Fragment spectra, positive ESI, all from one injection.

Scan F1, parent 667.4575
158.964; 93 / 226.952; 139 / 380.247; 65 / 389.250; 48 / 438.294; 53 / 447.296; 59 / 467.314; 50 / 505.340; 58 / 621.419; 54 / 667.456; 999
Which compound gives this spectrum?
Not annotated. It comes off at 11.6 min.

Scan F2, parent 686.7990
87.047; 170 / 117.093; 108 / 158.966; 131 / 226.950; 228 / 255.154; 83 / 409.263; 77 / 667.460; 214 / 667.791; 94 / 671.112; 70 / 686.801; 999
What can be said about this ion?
Reads as inorganic or metal-containing ion. This scan alone may not settle the call. It comes off at 11.7 min.

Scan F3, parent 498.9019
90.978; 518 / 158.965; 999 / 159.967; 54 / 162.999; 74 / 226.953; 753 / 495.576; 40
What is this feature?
Reads as salt cluster ion (C7H3O10F6Na6+). It comes off at 11.9 min.

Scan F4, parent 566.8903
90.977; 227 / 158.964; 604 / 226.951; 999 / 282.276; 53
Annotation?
Reads as inorganic or metal-containing ion. It comes off at 11.9 min.

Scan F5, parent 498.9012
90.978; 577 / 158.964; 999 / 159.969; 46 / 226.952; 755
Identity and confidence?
Reads as salt cluster ion (C7H3O10F6Na6+). It comes off at 12.2 min.

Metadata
Sample origin: Mus musculus
MS platform: maXis
Preparation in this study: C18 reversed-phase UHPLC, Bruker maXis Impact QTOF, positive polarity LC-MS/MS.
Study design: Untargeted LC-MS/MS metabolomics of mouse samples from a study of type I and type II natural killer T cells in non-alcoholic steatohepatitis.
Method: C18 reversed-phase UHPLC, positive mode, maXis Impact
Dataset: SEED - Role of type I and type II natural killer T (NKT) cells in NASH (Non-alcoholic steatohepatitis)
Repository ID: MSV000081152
